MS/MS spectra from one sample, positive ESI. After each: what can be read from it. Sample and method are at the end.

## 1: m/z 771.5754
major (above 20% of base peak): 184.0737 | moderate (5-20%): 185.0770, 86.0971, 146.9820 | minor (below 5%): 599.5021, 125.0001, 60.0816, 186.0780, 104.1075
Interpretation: Likely multiply charged ion. This ion alone may not settle the call. The spectrum may be mixed. It comes off at 669 s. Energy setting: 27.5.

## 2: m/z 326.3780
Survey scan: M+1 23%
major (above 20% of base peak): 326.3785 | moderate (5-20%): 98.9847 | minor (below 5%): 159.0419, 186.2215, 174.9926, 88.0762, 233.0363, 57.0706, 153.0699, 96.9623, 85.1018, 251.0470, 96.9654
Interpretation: Ion formula probably C22H48N+. It comes off at 666 s. Energy setting: 27.5.

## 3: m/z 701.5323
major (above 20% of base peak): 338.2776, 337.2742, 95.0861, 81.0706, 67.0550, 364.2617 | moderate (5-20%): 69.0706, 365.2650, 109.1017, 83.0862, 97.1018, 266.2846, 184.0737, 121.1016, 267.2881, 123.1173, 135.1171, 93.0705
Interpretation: Ion formula C39H75NO7P+; adduct and structure open. Likely class: Glycerophospholipids. What was isolated is the M+1 isotope of that ion. The spectrum may be mixed. It comes off at 658 s. Energy setting: 27.5.

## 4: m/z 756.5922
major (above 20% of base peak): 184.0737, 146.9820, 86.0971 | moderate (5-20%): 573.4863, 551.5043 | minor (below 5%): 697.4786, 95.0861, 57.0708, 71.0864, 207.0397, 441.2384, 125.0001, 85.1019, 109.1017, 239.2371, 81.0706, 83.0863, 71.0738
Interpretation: Ion formula probably C43H83NO7P+. The spectrum may be mixed. It comes off at 670 s. Energy setting: 27.5.
Annotated peaks: 551.5043 C35H67O4+; 184.0737 C5H15NO4P+; 86.0971 C5H12N+

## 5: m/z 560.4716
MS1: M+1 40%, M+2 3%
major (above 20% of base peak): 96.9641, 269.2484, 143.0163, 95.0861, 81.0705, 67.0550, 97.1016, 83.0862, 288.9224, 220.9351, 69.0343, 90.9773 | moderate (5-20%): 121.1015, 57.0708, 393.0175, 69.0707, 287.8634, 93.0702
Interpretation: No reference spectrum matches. Formula: undetermined. Low-mass fragments fit 121.1015 C9H13+, 97.1016 C7H13+, 95.0861 C7H11+, 93.0702 C7H9+, 83.0862 C6H11+, 81.0705 C6H9+, 69.0707 C5H9+, 69.0343 C4H5O+, 67.0550 C5H7+. It comes off at 676 s. Energy setting: 27.5.

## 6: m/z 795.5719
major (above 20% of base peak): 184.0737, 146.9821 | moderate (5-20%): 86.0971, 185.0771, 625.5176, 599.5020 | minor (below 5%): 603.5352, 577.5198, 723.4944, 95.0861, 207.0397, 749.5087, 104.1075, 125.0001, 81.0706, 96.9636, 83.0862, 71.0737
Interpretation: Likely multiply charged ion. This ion alone may not settle the call. The spectrum may be mixed. It comes off at 666 s. Energy setting: 27.5.

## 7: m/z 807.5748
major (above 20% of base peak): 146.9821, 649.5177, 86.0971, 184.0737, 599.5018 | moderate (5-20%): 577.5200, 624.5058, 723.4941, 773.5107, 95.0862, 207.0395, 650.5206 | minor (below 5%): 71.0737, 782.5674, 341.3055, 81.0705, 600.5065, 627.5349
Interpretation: Likely multiply charged ion. This ion alone may not settle the call. It comes off at 673 s. Energy setting: 27.5.

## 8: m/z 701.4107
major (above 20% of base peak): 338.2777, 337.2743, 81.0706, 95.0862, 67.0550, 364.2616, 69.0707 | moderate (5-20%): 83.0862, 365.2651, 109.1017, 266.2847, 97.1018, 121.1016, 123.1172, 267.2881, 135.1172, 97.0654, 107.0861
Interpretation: Ion formula C42H63KO4P+; adduct and structure open. This ion alone may not settle the call. The spectrum may be mixed. It comes off at 663 s. Energy setting: 27.5.

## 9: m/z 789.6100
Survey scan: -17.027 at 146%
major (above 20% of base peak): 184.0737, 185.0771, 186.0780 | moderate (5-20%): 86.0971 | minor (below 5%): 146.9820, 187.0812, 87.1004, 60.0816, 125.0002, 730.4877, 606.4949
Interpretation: Ion formula probably C43H86N2O8P+. This ion alone may not settle the call. It comes off at 663 s. Energy setting: 27.5.
Annotated peaks: 184.0737 C5H15NO4P+; 86.0971 C5H12N+

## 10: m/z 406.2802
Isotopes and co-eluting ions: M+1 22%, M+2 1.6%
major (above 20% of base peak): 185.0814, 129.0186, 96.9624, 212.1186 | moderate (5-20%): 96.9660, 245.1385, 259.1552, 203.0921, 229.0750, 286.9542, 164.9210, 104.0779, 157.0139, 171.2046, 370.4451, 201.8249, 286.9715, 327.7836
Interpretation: Ion C20H40NO7+, likely [M+NH4]+ of C20H36O7; structure open. This scan alone may not settle the call. It comes off at 663 s. Energy setting: 27.5.
Structure candidates for C20H36O7 [M+NH4]+, most likely first: CCCCCCOC(=O)C(O)(CC(=O)OCCCC)CC(=O)OCCCC, p=0.16; CCCCCCOC(=O)CC(O)(CC(=O)OCCCC)C(=O)OCCCC (in silico), p=0.09; something else, p=0.75
Annotated peaks: 259.1552 C13H23O5+; 245.1385 C12H21O5+; 203.0921 C9H15O5+; 185.0814 C9H13O4+; 157.0139 C6H5O5+; 129.0186 C5H5O4+

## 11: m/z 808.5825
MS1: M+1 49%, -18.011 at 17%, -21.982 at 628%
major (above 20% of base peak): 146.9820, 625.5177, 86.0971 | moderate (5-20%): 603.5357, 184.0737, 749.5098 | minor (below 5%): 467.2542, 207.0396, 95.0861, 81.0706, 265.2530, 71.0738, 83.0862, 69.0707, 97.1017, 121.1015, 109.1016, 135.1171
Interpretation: Ion C44H84NNaO8P+, likely [M+Na]+ of C44H84NO8P; structure open. Likely class: Glycerophospholipids. It comes off at 670 s. Energy setting: 27.5.
Annotated peaks: 467.2542 C23H41NaO6P+; 207.0396 C5H13NaO5P+; 146.9820 C2H5NaO4P+; 95.0861 C7H11+; 86.0971 C5H12N+

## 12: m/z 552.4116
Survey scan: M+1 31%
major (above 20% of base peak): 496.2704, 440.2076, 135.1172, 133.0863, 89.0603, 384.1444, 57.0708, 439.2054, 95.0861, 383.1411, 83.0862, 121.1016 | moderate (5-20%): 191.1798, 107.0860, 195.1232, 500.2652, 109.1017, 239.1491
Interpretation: Ion formula probably C28H58NO9+. This spectrum alone may not be enough to confirm it. It comes off at 661 s. Energy setting: 27.5.
Structure candidates for C28H54O9 [M+NH4]+, most likely first: CCCCCCCCCCCCCOCCOCCOCCOCCOCCOC(=O)CCC(=O)OC (in silico), p=0.10; something else, p=0.90
Annotated peaks: 239.1491 C10H23O6+; 195.1232 C8H19O5+; 191.1798 C14H23+; 135.1172 C10H15+; 133.0863 C6H13O3+; 121.1016 C9H13+; 109.1017 C8H13+; 107.0860 C8H11+; 95.0861 C7H11+; 89.0603 C4H9O2+; 83.0862 C6H11+; 57.0708 C4H9+

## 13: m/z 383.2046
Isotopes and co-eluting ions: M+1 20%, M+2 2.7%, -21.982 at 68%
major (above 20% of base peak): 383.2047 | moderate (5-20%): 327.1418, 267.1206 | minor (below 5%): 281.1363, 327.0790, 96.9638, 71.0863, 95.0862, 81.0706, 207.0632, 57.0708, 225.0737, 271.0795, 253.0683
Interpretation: Likely Tributyl citrate, CCCCOC(=O)CC(O)(CC(=O)OCCCC)C(=O)OCCCC (C18H32O7, [M+Na]+). Likely class: Carboxylic acids and derivatives. It comes off at 656 s. Energy setting: 27.5.
Structure candidates for C18H32O7 [M+Na]+, most likely first: Tributyl citrate, CCCCOC(=O)CC(O)(CC(=O)OCCCC)C(=O)OCCCC, p=0.89; tris(2-methylpropyl) 2-hydroxypropane-1,2,3-tricarboxylate, CC(C)COC(=O)CC(O)(CC(=O)OCC(C)C)C(=O)OCC(C)C, p=0.06; something else, p=0.05
Annotated peaks: 383.2047 C18H32NaO7+ (precursor); 327.1418 C14H24NaO7+ loss of C4H8; 281.1363 C13H22NaO5+; 267.1206 C12H20NaO5+; 225.0737 C9H14NaO5+; 207.0632 C9H12NaO4+; 95.0862 C7H11+; 81.0706 C6H9+; 71.0863 C5H11+; 57.0708 C4H9+ (*CCCC)

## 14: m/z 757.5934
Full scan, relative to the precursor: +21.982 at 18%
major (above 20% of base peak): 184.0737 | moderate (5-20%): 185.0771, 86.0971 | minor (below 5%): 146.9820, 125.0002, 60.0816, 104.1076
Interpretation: Ion formula probably C43H83NO7P+. It comes off at 664 s. Energy setting: 27.5.

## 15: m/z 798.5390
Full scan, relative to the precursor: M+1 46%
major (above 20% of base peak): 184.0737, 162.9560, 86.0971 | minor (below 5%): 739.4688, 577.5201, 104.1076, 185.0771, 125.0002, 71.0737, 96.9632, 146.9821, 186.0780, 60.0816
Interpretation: Ion C42H82KNO8P+, likely [M+K]+ of C42H82NO8P; structure open. Likely class: Glycerophospholipids. It comes off at 665 s. Energy setting: 27.5.
Annotated peaks: 739.4688 C39H73KO8P+ loss of C3H9N; 162.9560 C2H5KO4P+; 86.0971 C5H12N+

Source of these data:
Species: Homo sapiens
Acquired on: Thermo Q Exactive Orbitrap
Extract: acetonitrile phase (polar lipids)
Material: adipose tissue
Clinical group: healthy
This injection: sample source: Abdominal WAT; chromatography: Reversed phase; Thermo Accucore C18 (150 x 2.1mm,2.6um); extraction phase: ACN
Dataset: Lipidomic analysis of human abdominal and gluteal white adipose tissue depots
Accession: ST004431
